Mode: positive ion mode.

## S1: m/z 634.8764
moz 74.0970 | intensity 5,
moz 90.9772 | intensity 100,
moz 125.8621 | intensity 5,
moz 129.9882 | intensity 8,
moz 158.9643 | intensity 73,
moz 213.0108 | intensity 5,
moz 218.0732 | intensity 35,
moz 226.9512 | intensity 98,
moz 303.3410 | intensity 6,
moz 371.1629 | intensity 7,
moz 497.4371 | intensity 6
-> Likely inorganic or metal-containing ion. Retention time: 12.9 min.

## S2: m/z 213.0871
moz 73.0291 | intensity 100 | ion C3H5O2+ (C6H8N2O2 lost),
moz 98.0643 | intensity 5,
moz 141.0659 | intensity 73 | ion C6H9N2O2+ (C3H4O2 lost),
moz 213.0872 | intensity 40 | ion C9H13N2O4+ (precursor)
-> Likely formula C9H12N2O4 ([M+H]+, ion C9H13N2O4+). Retention time: 12.9 min.

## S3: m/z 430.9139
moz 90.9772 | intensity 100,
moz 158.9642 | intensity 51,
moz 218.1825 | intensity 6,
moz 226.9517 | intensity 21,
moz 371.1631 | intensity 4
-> Likely salt cluster ion: C6H6O12Na7+. Retention time: 12.9 min.

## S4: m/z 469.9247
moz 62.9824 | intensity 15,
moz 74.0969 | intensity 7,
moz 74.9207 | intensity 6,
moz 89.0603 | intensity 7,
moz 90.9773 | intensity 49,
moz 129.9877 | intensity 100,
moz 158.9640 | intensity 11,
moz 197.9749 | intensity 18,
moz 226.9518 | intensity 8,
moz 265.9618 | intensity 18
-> Likely inorganic or metal-containing ion. Retention time: 12.9 min.

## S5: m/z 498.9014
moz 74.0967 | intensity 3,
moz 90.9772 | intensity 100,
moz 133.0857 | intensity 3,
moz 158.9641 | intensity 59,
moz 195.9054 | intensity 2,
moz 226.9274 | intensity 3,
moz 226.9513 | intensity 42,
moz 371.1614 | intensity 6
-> Likely salt cluster ion: C7H3O10F6Na6+. Retention time: 12.9 min.

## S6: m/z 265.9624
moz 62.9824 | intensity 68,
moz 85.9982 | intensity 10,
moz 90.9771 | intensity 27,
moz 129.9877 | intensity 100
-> Likely inorganic or metal-containing ion. Retention time: 12.9 min.

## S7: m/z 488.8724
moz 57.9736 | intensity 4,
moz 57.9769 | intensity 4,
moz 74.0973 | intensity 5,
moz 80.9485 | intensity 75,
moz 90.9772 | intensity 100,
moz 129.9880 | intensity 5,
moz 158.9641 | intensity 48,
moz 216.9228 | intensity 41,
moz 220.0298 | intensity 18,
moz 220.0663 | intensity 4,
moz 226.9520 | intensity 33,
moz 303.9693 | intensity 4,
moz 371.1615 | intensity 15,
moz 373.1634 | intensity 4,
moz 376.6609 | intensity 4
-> Likely inorganic or metal-containing ion. Retention time: 12.9 min.

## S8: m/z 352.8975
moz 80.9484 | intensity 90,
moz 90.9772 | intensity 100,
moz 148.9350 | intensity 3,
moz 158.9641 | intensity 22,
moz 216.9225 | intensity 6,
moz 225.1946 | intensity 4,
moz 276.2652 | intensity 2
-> Likely inorganic or metal-containing ion. Retention time: 13.0 min.

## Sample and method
Source given for the study: environmental samples
MS platform: Q Exactive
This injection: setting: shipboard incubation experiment; material: seawater dissolved organic matter (PPL extract); method: LC-MS/MS positive mode, Q Exactive
Title: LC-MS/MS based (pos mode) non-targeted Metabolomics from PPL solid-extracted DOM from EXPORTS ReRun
Keywords: dom, EXPORTS, Marine Metabolomics
